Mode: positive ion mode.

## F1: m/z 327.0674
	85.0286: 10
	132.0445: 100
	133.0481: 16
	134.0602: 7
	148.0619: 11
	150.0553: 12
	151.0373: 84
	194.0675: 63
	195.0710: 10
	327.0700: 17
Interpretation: Tentative composition C12H16NaO9+. This scan alone may not settle the call. Some main peaks are unassigned, so the spectrum may be mixed. Eluted at 0.7 min.

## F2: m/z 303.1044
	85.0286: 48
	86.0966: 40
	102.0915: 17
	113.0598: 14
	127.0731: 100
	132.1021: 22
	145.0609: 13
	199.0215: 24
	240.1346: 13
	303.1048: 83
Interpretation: Neutral losses: C6H8O6 to 127.0731. By mass alone: 113.0598 C6H9O2+, 102.0915 C5H12NO+, 86.0966 C5H12N+, 85.0286 C4H5O2+. No formula scored well. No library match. Eluted at 0.6 min.

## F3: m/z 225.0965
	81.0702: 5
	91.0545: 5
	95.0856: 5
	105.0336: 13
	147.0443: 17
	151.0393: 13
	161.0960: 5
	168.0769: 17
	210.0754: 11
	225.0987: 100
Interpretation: By mass alone: 168.0769 C7H10N3O2+, 95.0856 C7H11+, 91.0545 C7H7+, 81.0702 C6H9+. No formula scored well. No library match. Eluted at 0.5 min.

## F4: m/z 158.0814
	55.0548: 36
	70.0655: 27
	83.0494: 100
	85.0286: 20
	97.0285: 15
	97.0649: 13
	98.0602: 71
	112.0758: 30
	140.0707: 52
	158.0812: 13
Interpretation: C7H12NO3+; most likely C7H11NO3 as [M+H]+. No structure assigned. This scan alone may not settle the call. Estimated probability 0.82. Eluted at 0.7 min.
Peak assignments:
  55.0548 C4H7+
  70.0655 C4H8N+ (C3H4O3 lost)
  83.0494 C5H7O+ (C2H5NO2 lost)
  85.0286 C4H5O2+ (C3H7NO lost)
  97.0285 C5H5O2+ (C2H7NO lost)
  97.0649 C6H9O+ (CH3NO2 lost)
  98.0602 C5H8NO+ (C2H4O2 lost)
  112.0758 C6H10NO+ (CH2O2 lost)
  140.0707 C7H10NO2+ (H2O lost)
  158.0812 precursor

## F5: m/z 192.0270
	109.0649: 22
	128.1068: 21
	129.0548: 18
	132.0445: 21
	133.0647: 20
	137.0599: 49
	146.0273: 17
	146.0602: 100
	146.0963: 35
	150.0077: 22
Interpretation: The ion is C7H7NNaO4+. Another ion of the same compound would help confirm this. Some main peaks are unassigned, so the spectrum may be mixed. Eluted at 0.7 min.

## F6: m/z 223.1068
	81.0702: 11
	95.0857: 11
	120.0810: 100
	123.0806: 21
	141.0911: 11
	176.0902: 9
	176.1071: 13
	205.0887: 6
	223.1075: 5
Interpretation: C11H15N2O3+; most likely C11H14N2O3 as [M+H]+. No structure assigned. Estimated probability 0.90. Eluted at 0.7 min.
Peak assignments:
  81.0702 C6H9+
  95.0857 C7H11+
  120.0810 C8H10N+
  123.0806 C8H11O+
  141.0911 C8H13O2+ (C3H2N2O lost)
  223.1075 precursor

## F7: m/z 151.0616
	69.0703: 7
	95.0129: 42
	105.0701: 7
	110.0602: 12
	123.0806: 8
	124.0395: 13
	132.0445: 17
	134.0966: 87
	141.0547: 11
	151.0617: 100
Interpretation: Tentative composition C6H7N4O+. Eluted at 0.6 min.

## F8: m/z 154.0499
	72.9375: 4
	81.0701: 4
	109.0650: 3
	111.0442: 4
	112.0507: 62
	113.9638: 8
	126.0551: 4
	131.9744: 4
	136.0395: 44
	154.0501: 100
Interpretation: C7H8NO3+; most likely C7H7NO3 as [M+H]+. No structure assigned. Eluted at 0.6 min.

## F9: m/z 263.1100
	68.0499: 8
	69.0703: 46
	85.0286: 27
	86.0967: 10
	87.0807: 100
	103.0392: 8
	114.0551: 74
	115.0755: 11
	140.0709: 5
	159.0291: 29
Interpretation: By mass alone: 140.0709 C7H10NO2+, 114.0551 C5H8NO2+, 87.0807 C5H11O+, 86.0967 C5H12N+, 85.0286 C4H5O2+, 69.0703 C5H9+, 68.0499 C4H6N+. No formula scored well. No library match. Eluted at 0.6 min.

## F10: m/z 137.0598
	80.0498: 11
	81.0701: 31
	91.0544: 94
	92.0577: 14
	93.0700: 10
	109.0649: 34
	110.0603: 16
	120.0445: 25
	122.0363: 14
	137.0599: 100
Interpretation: C8H9O2+; most likely C8H8O2 as [M+H]+. No structure assigned. Estimated probability 0.80. Eluted at 0.7 min.
Structure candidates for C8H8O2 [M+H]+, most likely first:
  4-ethylcyclohexa-3,5-diene-1,2-dione, CCC1=CC(=O)C(=O)C=C1: 5%
  3-ethylcyclohexa-3,5-diene-1,2-dione, CCC1=CC=CC(=O)C1=O: 5%
  2,6-Dimethylbenzoquinone, CC1=CC(=O)C=C(C)C1=O: 4%
  none of these: 86%
Peak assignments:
  81.0701 C6H9+ (C2O2 lost)
  91.0544 C7H7+ (CH2O2 lost)
  93.0700 C7H9+ (CO2 lost)
  109.0649 C7H9O+ (CO lost)
  122.0363 C7H6O2+•
  137.0599 precursor

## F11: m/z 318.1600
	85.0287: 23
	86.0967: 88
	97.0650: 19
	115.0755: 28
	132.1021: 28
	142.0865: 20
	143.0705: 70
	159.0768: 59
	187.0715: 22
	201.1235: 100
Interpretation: By mass alone: 159.0768 C6H11N2O3+, 143.0705 C7H11O3+, 142.0865 C7H12NO2+, 132.1021 C6H14NO2+, 115.0755 C6H11O2+, 97.0650 C6H9O+, 86.0967 C5H12N+, 85.0287 C4H5O2+. Tentative formulas, best first: C12H24N5O3S+ (92% of fragment height). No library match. Eluted at 0.7 min.

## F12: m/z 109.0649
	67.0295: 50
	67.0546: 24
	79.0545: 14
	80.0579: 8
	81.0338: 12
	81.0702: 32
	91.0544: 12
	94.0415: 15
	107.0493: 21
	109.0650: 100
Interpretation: C7H9O+; most likely C7H8O as [M+H]+. No structure assigned. Estimated probability 0.97. Eluted at 0.4 min.
Peak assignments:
  67.0546 C5H7+ (C2H2O lost)
  79.0545 C6H7+ (CH2O lost)
  81.0338 C5H5O+ (C2H4 lost)
  81.0702 C6H9+ (CO lost)
  91.0544 C7H7+ (H2O lost)
  94.0415 C6H6O+•
  109.0650 precursor

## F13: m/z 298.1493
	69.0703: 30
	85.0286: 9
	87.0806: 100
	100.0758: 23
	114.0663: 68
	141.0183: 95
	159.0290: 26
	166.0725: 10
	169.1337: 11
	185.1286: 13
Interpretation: By mass alone: 166.0725 C6H8N5O+, 114.0663 C4H8N3O+, 100.0758 C5H10NO+, 87.0806 C5H11O+, 85.0286 C4H5O2+, 69.0703 C5H9+. No formula scored well. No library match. Eluted at 0.6 min.

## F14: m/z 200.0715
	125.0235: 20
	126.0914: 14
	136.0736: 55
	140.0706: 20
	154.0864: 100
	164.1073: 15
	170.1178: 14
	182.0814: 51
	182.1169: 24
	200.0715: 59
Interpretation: The ion is C7H15NNaO2S+. Another ion of the same compound would help confirm this. Eluted at 0.6 min.

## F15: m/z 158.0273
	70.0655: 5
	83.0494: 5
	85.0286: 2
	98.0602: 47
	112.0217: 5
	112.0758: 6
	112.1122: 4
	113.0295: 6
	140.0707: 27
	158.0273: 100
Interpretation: Tentative composition C6H8NO2S+. Estimated probability 0.66. Eluted at 0.6 min.
Structure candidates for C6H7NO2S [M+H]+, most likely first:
  Cc1ncsc1CC(=O)O: 21%
  none of these: 79%
Peak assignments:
  70.0655 C4H8N+ (C2O2S lost)
  83.0494 C5H7O+ (CHNOS lost)
  85.0286 C4H5O2+ (C2H3NS lost)
  98.0602 C5H8NO+ (COS lost)
  112.0217 C5H6NS+ (CH2O2 lost)
  158.0273 precursor

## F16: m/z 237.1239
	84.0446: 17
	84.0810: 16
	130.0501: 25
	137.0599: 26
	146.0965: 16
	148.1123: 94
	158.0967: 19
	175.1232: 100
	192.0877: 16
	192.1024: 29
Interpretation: The ion is C12H17N2O3+. Estimated probability 1.00. Eluted at 0.7 min.
Structure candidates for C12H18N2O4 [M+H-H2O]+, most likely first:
  pyrraline, NC(CCCCn1c(C=O)ccc1CO)C(=O)O: 25%
  none of these: 75%
Peak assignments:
  84.0446 C4H6NO+
  84.0810 C5H10N+
  130.0501 C5H8NO3+
  137.0599 C8H9O2+
  146.0965 C10H12N+ (C2H5NO3 lost)
  148.1123 C10H14N+ (C2H3NO3 lost)
  158.0967 C11H12N+ (CH5NO3 lost)
  175.1232 C11H15N2+ (CH2O3 lost)
  192.1024 C11H14NO2+ (CH3NO lost)

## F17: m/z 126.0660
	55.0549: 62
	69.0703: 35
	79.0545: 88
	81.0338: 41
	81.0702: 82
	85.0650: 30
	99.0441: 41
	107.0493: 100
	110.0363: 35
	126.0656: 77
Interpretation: The ion is C5H8N3O+. This scan alone may not settle the call. Eluted at 0.5 min.

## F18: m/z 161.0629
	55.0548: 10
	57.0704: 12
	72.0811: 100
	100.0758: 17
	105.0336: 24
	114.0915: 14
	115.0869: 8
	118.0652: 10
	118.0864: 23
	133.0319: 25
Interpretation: Neutral losses: C2H4 to 133.0319. By mass alone: 115.0869 C5H11N2O+, 100.0758 C5H10NO+, 57.0704 C4H9+, 55.0548 C4H7+. No formula scored well. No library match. Eluted at 0.7 min.

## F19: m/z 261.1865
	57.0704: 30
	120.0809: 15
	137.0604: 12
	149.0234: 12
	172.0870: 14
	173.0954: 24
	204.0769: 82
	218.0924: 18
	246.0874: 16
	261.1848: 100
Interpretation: By mass alone: 137.0604 C8H9O2+, 57.0704 C4H9+. No formula scored well. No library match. Eluted at 0.5 min.

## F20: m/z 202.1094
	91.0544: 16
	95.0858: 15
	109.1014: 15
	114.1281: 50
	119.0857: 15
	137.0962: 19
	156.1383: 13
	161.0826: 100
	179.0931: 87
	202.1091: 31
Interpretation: The ion is C10H12N5+. This scan alone may not settle the call. Eluted at 0.5 min.

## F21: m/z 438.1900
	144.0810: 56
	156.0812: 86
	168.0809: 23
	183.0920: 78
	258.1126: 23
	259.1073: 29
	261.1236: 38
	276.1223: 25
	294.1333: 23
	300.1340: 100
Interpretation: C20H28N3O8+; most likely C20H27N3O8 as [M+H]+. No structure assigned. This scan alone may not settle the call. Estimated probability 0.77. Eluted at 0.7 min.
Peak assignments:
  144.0810 C10H10N+
  156.0812 C11H10N+
  168.0809 C12H10N+
  183.0920 C12H11N2+
  258.1126 C15H16NO3+
  259.1073 C14H15N2O3+
  261.1236 C14H17N2O3+
  276.1223 C15H18NO4+
  294.1333 C15H20NO5+
  300.1340 C16H18N3O3+

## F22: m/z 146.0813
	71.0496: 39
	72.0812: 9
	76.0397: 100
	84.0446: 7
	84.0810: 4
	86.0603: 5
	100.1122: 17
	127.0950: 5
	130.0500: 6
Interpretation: Tentatively N-Isobutyrylglycine, CC(C)C(=O)NCC(=O)O (C6H11NO3, [M+H]+). Likely class: Carboxylic acids and derivatives. Estimated probability 0.65. Eluted at 0.5 min.
Structure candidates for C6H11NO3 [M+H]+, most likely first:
  N-Isobutyrylglycine, CC(C)C(=O)NCC(=O)O: 65%
  N-butyrylglycine, CCCC(=O)NCC(=O)O: 11%
  none of these: 24%
Peak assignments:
  71.0496 C4H7O+ (C2H5NO2 lost)
  72.0812 C4H10N+ (C2H2O3 lost)
  76.0397 C2H6NO2+ (C4H6O lost)
  84.0446 C4H6NO+ (C2H6O2 lost)
  84.0810 C5H10N+ (CH2O3 lost)
  86.0603 C4H8NO+ (C2H4O2 lost)
  130.0500 C5H8NO3+ (CH4 lost)

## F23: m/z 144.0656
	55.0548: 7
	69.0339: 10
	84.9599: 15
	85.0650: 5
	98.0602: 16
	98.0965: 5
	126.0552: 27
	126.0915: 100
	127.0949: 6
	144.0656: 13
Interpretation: C6H10NO3+; most likely C6H9NO3 as [M+H]+. No structure assigned. Some main peaks are unassigned, so the spectrum may be mixed. Eluted at 0.6 min.

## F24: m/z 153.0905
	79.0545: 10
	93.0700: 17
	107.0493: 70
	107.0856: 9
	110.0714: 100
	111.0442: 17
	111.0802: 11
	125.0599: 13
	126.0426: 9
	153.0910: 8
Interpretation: The ion is C9H13O2+. Estimated probability 0.92. Eluted at 0.5 min.
Peak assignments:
  79.0545 C6H7+ (C3H6O2 lost)
  93.0700 C7H9+ (C2H4O2 lost)
  107.0493 C7H7O+ (C2H6O lost)
  107.0856 C8H11+ (CH2O2 lost)
  111.0442 C6H7O2+ (C3H6 lost)
  111.0802 C7H11O+ (C2H2O lost)
  125.0599 C7H9O2+ (C2H4 lost)
  153.0910 precursor

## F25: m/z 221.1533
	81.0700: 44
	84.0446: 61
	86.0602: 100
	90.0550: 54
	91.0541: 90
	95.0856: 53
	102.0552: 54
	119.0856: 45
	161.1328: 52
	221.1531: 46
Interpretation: The ion is C14H21O2+. Estimated probability 1.00. Eluted at 0.5 min.
Peak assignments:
  81.0700 C6H9+
  91.0541 C7H7+
  95.0856 C7H11+
  119.0856 C9H11+
  161.1328 C12H17+ (C2H4O2 lost)
  221.1531 precursor

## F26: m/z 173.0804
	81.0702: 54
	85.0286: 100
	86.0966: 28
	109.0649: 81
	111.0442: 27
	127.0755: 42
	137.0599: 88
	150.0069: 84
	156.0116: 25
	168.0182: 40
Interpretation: Neutral losses: 2 H2O to 137.0599, CH2O2 to 127.0755, CH2O2 + H2O to 109.0649. By mass alone: 127.0755 C7H11O2+, 111.0442 C6H7O2+, 109.0649 C7H9O+, 85.0286 C4H5O2+, 81.0702 C6H9+. No formula scored well. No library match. Eluted at 0.7 min.

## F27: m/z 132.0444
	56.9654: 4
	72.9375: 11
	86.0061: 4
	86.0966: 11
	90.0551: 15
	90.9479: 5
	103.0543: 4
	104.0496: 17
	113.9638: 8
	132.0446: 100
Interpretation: Tentative composition C8H6NO+. Possibly formed in the source. Eluted at 0.7 min.

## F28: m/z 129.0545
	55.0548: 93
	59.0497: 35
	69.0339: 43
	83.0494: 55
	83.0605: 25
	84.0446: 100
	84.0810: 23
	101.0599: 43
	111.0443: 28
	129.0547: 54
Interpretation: Neutral losses: CO to 101.0599, CH2O2 to 83.0494, C2H4O2 to 69.0339, C2H2O3 to 55.0548. By mass alone: 111.0443 C6H7O2+, 101.0599 C5H9O2+, 84.0446 C4H6NO+, 83.0605 C4H7N2+, 83.0494 C5H7O+, 69.0339 C4H5O+, 59.0497 C3H7O+, 55.0548 C4H7+. No formula scored well. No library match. Eluted at 0.7 min.

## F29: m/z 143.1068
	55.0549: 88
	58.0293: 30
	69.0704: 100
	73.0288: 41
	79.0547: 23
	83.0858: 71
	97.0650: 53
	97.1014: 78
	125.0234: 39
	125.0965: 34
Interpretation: C8H15O2+; most likely C8H14O2 as [M+H]+. No structure assigned. Estimated probability 0.80. Eluted at 0.5 min.
Structure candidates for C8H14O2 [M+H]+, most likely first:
  CCCC1CCCC(=O)O1: 10%
  none of these: 90%
Peak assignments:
  55.0549 C4H7+ (C4H8O2 lost)
  69.0704 C5H9+ (C3H6O2 lost)
  73.0288 C3H5O2+ (C5H10 lost)
  79.0547 C6H7+ (C2H8O2 lost)
  83.0858 C6H11+ (C2H4O2 lost)
  97.0650 C6H9O+ (C2H6O lost)
  97.1014 C7H13+ (CH2O2 lost)
  125.0965 C8H13O+ (H2O lost)

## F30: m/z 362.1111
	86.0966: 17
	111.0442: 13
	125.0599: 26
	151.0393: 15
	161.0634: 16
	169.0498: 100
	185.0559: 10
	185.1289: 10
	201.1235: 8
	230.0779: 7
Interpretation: By mass alone: 125.0599 C7H9O2+, 111.0442 C6H7O2+, 86.0966 C5H12N+. No formula scored well. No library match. Eluted at 0.7 min.

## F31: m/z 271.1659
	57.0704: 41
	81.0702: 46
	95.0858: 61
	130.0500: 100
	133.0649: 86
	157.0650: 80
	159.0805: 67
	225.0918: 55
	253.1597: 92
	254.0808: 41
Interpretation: By mass alone: 130.0500 C5H8NO3+, 95.0858 C7H11+, 81.0702 C6H9+, 57.0704 C4H9+. No formula scored well. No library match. Eluted at 0.5 min.

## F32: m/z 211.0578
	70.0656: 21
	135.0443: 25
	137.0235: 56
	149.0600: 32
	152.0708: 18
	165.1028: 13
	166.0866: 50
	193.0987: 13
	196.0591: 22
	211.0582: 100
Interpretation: No formula scored well. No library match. Eluted at 0.6 min.

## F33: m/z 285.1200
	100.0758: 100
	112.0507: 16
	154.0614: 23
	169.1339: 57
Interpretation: Tentative composition C11H17N4O5+. Another ion of the same compound would help confirm this. Estimated probability 0.56. Eluted at 0.6 min.
Peak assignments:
  100.0758 C5H10NO+
  112.0507 C4H6N3O+
  154.0614 C6H8N3O2+
  169.1339 C9H17N2O+

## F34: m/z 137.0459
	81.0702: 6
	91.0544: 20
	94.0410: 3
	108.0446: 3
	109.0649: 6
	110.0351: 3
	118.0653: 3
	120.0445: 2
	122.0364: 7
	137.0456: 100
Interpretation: C5H5N4O+; most likely C5H4N4O as [M+H]+. No structure assigned. Eluted at 0.6 min.

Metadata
Organism: Homo sapiens
Acquired on: Q Exactive
Method: C18 positive ESI, Q Exactive
Extract: methanol
Clinical group: healthy
Material: urine
Data set: Amerindians UrbanizationGradient
Repository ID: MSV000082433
